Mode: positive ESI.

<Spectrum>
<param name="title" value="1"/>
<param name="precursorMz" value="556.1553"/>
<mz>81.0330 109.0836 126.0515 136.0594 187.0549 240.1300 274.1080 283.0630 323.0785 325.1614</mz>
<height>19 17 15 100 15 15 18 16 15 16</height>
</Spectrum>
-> Ion formula probably C20H27N7O10P+. This scan alone may not settle the call. (p = 0.63). Retention 2.7 min.
Structure candidates for C20H26N7O10P [M+H]+, most likely first: Cc1cn(C2CC(OP(=O)(O)OCC3OC(n4cnc5c(N)ncnc54)CC3O)C(CO)O2)c(=O)[nH]c1=O (0.21); Cc1cn(C2CC(O)C(COP(=O)(O)OCC3OC(n4cnc5c(N)ncnc54)CC3O)O2)c(=O)[nH]c1=O (0.04); Cc1cn(C2CC(O)C(COP(=O)(O)OC3CC(n4cnc5c(N)ncnc54)OC3CO)O2)c(=O)[nH]c1=O (0.03); Cc1cn(C2CC(O)C(COP(=O)(O)OC3CC(n4cnc5cnc(N)nc54)OC3CO)O2)c(=O)[nH]c1=O (0.03); something else (0.69)
Assigned peaks: m/z 81.0330 C5H5O+; m/z 136.0594 C4H10NO4+; m/z 240.1300 C6H18N5O5+

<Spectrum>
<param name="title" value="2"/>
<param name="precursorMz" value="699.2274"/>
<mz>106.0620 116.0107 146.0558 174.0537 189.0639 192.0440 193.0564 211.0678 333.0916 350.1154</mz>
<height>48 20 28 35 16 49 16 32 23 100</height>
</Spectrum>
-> Ion formula probably C32H39N6O8S2+. (p = 0.73). Retention 3.1 min.
Assigned peaks: m/z 146.0558 C4H8N3O3+; m/z 174.0537 C10H8NO2+

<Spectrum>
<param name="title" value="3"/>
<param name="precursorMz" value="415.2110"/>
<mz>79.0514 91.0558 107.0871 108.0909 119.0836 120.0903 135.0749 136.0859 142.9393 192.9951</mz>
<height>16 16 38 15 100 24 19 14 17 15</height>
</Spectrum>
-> C22H32NaO6+; most likely C22H32O6 as [M+Na]+. No structure assigned. (p = 0.81). Retention 6.0 min.
Structure candidates for C22H32O6 [M+Na]+, most likely first: CC(=O)OCC(=CC(=O)O)CCC1C(C=O)=CC(O)C2C(C)(C)CCCC12C (0.22); something else (0.78)

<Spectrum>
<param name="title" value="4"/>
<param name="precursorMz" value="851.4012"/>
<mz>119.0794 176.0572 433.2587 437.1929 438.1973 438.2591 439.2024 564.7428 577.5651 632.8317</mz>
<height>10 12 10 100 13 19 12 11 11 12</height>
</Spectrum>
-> Ion formula probably C48H60NaO12+. This scan alone may not settle the call. (p = 0.77). Retention 6.0 min.
Assigned peaks: m/z 433.2587 C25H37O6+

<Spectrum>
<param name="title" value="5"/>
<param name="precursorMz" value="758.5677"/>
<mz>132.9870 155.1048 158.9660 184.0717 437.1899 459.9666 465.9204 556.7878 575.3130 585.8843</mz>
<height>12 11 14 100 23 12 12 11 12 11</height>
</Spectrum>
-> Lipid PC 34:2 (C42H80NO8P, [M+H]+); chains and positions are not fixed. Retention 6.3 min.

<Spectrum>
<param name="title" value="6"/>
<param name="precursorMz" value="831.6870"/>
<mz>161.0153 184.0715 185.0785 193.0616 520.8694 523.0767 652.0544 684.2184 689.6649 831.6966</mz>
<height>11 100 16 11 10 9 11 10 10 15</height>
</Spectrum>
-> A weak lead: SM 42:0;O4, C47H97N2O8P, [M+H-H2O]+. This scan alone may not settle the call. (p = 0.69). Retention 6.3 min.

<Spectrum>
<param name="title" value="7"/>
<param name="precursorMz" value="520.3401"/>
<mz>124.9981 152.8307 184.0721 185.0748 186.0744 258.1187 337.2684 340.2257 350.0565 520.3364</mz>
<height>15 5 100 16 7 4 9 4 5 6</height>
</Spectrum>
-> A weak lead: LPC 18:2, C26H50NO7P, [M+H]+. (p = 0.57). Retention 6.4 min.
Assigned peaks: m/z 124.9981 C2H6O4P+; m/z 340.2257 C15H35NO5P+; m/z 520.3364 C26H51NO7P+ precursor

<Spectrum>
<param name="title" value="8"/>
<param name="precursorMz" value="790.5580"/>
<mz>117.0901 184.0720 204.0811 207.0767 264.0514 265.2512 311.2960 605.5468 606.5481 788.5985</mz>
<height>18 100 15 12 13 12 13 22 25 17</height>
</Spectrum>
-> A weak lead: PS 36:1, C42H80NO10P, [M+H]+. (p = 0.57). Retention 6.4 min.
Assigned peaks: m/z 117.0901 C6H13O2+; m/z 204.0811 C15H10N+; m/z 207.0767 C8H16O4P+; m/z 264.0514 C12H10NO6+; m/z 265.2512 C18H33O+; m/z 311.2960 C20H39O2+; m/z 605.5468 C39H73O4+

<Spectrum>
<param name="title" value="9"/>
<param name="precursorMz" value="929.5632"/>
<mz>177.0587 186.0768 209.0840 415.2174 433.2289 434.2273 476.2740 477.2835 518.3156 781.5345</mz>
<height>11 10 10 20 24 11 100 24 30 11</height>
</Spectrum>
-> Ion formula probably C42H88N2NaO14P2+. This ion alone may not settle the call. (p = 0.76). Retention 6.7 min.

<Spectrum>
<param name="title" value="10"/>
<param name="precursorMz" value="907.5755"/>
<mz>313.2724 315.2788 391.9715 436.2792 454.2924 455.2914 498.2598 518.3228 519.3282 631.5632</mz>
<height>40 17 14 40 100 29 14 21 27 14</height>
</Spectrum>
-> Ion formula probably C42H89N2O14P2+. This scan alone may not settle the call. (p = 0.80). Retention 6.7 min.
Assigned peaks: m/z 313.2724 C19H37O3+; m/z 436.2792 C21H43NO6P+

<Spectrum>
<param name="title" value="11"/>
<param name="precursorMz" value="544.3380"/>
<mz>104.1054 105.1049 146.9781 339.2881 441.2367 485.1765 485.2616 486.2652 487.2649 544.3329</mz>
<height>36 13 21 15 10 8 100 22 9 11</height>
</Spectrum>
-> A weak lead: LPC 20:4, C28H50NO7P, [M+H]+. (p = 0.57). Retention 6.9 min.
Assigned peaks: m/z 104.1054 C5H14NO+; m/z 339.2881 C21H39O3+; m/z 441.2367 C23H38O6P+; m/z 485.2616 C25H42O7P+ (C3H9N lost); m/z 544.3329 C28H51NO7P+ precursor

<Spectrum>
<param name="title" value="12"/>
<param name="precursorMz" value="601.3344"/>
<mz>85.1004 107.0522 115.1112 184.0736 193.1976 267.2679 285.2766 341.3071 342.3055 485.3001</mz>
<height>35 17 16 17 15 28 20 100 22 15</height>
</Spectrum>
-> Ion formula probably C27H54O12P+. Retention 7.0 min.

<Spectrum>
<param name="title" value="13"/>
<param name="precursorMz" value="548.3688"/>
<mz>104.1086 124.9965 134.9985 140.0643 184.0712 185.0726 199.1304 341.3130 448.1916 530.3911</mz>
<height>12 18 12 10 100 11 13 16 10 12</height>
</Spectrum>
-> A weak lead: LPC 20:2, C28H54NO7P, [M+H]+. (p = 0.57). Retention 7.1 min.

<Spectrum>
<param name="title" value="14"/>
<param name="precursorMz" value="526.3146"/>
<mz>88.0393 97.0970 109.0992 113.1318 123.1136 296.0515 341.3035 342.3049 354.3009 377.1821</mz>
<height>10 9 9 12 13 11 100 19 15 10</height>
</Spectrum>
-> Likely the lipid LPS 18:0 (C24H48NO9P, [M+H]+). (p = 0.74). Retention 7.1 min.
Assigned peaks: m/z 88.0393 C3H6NO2+; m/z 113.1318 C8H17+; m/z 341.3035 C21H41O3+; m/z 354.3009 C21H40NO3+

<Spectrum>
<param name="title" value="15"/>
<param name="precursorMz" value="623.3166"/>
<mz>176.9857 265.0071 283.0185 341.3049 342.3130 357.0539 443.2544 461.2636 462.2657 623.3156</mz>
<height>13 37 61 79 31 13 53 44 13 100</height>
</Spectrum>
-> A weak lead: LPI 18:0, C27H53O12P, [M+Na]+. (p = 0.54). Retention 7.1 min.
Assigned peaks: m/z 265.0071 C6H11NaO8P+; m/z 341.3049 C21H41O3+; m/z 443.2544 C21H41NaO6P+; m/z 623.3156 C27H53NaO12P+ precursor

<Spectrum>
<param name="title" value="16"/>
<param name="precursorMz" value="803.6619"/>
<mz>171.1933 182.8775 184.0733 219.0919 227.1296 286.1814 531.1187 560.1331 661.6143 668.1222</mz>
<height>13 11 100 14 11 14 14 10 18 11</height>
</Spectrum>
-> Ion formula probably C45H92N2O7P+. Retention 7.2 min.
Assigned peaks: m/z 286.1814 C18H24NO2+

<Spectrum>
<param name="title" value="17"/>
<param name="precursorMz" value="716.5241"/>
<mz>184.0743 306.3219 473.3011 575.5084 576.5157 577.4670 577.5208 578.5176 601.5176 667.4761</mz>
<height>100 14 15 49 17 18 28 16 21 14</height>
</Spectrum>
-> Ion formula C39H75NO8P+; adduct and structure open. Retention 7.6 min.

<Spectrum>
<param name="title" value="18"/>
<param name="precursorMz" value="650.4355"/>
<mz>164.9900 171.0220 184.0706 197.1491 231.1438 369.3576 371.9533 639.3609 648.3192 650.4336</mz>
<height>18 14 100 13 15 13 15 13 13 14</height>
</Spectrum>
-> Ion formula probably C33H65NO9P+. This scan alone may not settle the call. Retention 7.9 min.

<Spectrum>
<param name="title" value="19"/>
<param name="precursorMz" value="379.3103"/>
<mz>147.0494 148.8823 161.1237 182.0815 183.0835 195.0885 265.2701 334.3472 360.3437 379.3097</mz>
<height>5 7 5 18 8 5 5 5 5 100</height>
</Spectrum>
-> Ion formula probably C24H40N2Na+. This scan alone may not settle the call. Retention 7.9 min.

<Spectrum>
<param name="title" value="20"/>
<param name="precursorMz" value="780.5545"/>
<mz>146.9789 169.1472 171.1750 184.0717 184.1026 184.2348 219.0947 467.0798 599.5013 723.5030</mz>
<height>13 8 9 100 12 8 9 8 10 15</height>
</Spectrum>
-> Likely the lipid PC 36:5 (C44H78NO8P, [M+H]+). (p = 0.74). Retention 8.0 min.
Assigned peaks: m/z 171.1750 C11H23O+; m/z 599.5013 C39H67O4+

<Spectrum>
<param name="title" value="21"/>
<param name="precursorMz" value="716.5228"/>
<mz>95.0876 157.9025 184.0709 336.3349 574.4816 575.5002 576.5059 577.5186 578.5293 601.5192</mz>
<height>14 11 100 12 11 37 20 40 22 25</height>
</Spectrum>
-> Ion formula probably C39H75NO8P+. Likely class: Glycerophospholipids. (p = 0.81). Retention 8.0 min.
Assigned peaks: m/z 574.4816 C36H64NO4+; m/z 575.5002 C37H67O4+; m/z 576.5059 C33H71NO4P+; m/z 577.5186 C37H69O4+

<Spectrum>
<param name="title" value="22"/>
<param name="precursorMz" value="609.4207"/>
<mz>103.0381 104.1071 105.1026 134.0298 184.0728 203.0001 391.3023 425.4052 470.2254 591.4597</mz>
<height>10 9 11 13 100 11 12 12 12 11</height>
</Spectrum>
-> A weak lead: PC 22:1, C30H58NO8P, [M+NH4]+. This scan alone may not settle the call. (p = 0.70). Retention 8.1 min.
Assigned peaks: m/z 103.0381 C4H7O3+; m/z 104.1071 C5H14NO+; m/z 105.1026 C4H13N2O+; m/z 425.4052 C26H53N2O2+

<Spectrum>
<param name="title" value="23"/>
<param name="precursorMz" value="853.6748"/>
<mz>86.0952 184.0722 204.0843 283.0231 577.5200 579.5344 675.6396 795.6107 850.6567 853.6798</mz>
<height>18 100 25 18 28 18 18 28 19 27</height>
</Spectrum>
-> Ion formula probably C47H95N2NaO7P+. This ion alone may not settle the call. (p = 0.66). Retention 8.2 min.
Assigned peaks: m/z 86.0952 C5H12N+; m/z 853.6798 C47H95N2NaO7P+ precursor

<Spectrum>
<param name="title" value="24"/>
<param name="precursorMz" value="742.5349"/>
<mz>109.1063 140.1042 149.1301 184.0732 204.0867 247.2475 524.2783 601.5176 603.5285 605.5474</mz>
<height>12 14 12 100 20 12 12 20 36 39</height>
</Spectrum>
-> Ion formula probably C41H77NO8P+. (p = 0.74). Retention 8.2 min.
Assigned peaks: m/z 204.0867 C8H14NO5+; m/z 601.5176 C39H69O4+; m/z 605.5474 C39H73O4+

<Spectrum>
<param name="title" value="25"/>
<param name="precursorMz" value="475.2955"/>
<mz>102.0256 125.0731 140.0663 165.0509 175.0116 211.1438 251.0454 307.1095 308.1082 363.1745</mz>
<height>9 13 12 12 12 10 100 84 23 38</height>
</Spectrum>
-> Ion formula probably C28H44O4P+. Likely class: Organic phosphoric acids and derivatives. (p = 0.57). Retention 8.3 min.
Structure candidates for C28H43O4P [M+H]+, most likely first: CC(C)(C)CC(C)(C)c1ccc(OP(=O)(O)Oc2ccc(C(C)(C)CC(C)(C)C)cc2)cc1 (0.20); bis(2,4-ditert-butylphenyl) hydrogen phosphate, CC(C)(C)c1ccc(OP(=O)(O)Oc2ccc(C(C)(C)C)cc2C(C)(C)C)c(C(C)(C)C)c1 (0.06); bis(4-tert-butylphenyl) 2-ethylhexyl phosphate, CCCCC(CC)COP(=O)(Oc1ccc(C(C)(C)C)cc1)Oc1ccc(C(C)(C)C)cc1 (0.05); something else (0.69)
Assigned peaks: m/z 211.1438 C9H24O3P+; m/z 251.0454 C12H12O4P+; m/z 307.1095 C16H20O4P+

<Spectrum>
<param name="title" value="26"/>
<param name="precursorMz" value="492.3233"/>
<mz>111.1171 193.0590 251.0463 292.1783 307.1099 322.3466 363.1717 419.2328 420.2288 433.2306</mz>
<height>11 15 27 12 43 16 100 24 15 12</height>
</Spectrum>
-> Ion formula probably C28H47NO4P+. This ion alone may not settle the call. (p = 0.74). Retention 8.3 min.
Assigned peaks: m/z 111.1171 C8H15+; m/z 307.1099 C16H20O4P+; m/z 322.3466 C22H44N+; m/z 363.1717 C20H28O4P+; m/z 419.2328 C24H36O4P+ (C4H11N lost); m/z 420.2288 C23H35NO4P+ (C5H12 lost)

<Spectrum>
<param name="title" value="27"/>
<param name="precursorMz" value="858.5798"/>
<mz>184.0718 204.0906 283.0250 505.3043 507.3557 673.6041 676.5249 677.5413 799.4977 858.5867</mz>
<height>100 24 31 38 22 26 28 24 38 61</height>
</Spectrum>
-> Ion formula probably C46H85NO11P+. This scan alone may not settle the call. (p = 0.74). Retention 8.6 min.
Assigned peaks: m/z 507.3557 C30H52O4P+; m/z 858.5867 C46H85NO11P+ precursor

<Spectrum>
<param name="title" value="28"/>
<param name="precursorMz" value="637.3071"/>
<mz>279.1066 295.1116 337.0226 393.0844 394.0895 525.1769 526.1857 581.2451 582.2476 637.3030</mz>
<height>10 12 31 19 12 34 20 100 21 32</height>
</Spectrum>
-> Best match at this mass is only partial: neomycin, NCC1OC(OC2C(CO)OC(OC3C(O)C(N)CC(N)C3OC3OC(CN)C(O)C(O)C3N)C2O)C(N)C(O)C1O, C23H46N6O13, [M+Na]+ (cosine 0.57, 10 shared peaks). Formula: undetermined. Losses from the precursor: C4H8 to 581.2451. Retention 8.6 min.

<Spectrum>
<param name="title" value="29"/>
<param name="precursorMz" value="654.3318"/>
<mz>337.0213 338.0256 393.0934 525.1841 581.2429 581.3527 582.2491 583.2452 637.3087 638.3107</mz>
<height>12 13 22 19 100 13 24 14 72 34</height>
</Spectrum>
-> Ion formula probably C33H54NO8P2+. The call may need more than this one scan. (p = 0.64). Retention 8.6 min.
Structure candidates for C33H50O8P2 [M+NH4]+, most likely first: CC(C)(C)c1ccc(OP2(=O)OCC3(CO2)COP(=O)(Oc2ccc(C(C)(C)C)cc2C(C)(C)C)OC3)c(C(C)(C)C)c1 (0.30); something else (0.70)
Assigned peaks: m/z 581.2429 C29H43O8P2+ (C4H11N lost); m/z 637.3087 C33H51O8P2+ (NH3 lost)

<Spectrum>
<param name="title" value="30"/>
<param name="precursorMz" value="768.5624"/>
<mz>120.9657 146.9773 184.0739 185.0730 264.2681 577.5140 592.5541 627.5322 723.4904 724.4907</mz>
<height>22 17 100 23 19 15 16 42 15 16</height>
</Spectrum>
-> A weak lead: SM 37:6;O3, C42H75N2O7P, [M+NH4]+. This scan alone may not settle the call. (p = 0.69). Retention 8.7 min.
Assigned peaks: m/z 264.2681 C18H34N+

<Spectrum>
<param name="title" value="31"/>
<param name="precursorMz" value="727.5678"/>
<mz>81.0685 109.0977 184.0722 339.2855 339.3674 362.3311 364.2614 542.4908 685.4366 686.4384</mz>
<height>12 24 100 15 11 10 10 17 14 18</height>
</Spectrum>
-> A weak lead: SM 36:3;O2, C41H79N2O6P, [M+H]+. This scan alone may not settle the call. (p = 0.65). Retention 8.7 min.
Assigned peaks: m/z 81.0685 C6H9+; m/z 339.2855 C21H39O3+; m/z 542.4908 C36H64NO2+

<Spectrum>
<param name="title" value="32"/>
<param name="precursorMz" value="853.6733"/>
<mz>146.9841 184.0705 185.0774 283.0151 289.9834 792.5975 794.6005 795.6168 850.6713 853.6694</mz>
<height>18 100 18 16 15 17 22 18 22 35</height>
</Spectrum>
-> Ion formula probably C49H94N2O7P+. This scan alone may not settle the call. Retention 8.7 min.

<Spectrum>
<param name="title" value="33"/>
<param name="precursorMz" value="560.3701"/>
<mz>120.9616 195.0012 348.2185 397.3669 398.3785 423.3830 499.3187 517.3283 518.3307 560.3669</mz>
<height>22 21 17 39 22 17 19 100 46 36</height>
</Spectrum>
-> A weak lead: LPE 22:0, C27H56NO7P, [M+Na]+. (p = 0.64). Retention 8.9 min.
Assigned peaks: m/z 195.0012 C3H9NaO6P+; m/z 397.3669 C25H49O3+; m/z 423.3830 C25H52NaO3+; m/z 517.3283 C25H51NaO7P+ (C2H5N lost); m/z 560.3669 C27H56NNaO7P+ precursor

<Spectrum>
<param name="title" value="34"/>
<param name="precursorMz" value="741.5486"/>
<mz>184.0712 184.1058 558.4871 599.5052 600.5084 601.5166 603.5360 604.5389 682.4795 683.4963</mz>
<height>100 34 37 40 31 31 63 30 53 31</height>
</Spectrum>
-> Ion formula probably C39H79N2NaO7P+. This scan alone may not settle the call. (p = 0.60). Retention 8.9 min.
Assigned peaks: m/z 682.4795 C36H70NNaO7P+ (C3H9N lost); m/z 683.4963 C37H73NaO7P+ (C2H6N2 lost)

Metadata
Species named by the depositors: Homo sapiens
Mass spectrometer: maXis
Preparation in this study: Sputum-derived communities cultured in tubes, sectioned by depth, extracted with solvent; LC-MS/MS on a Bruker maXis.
Sample: material: sputum culture section; treatment: tobramycin
Project: 3D WinCF Tubes
Accession: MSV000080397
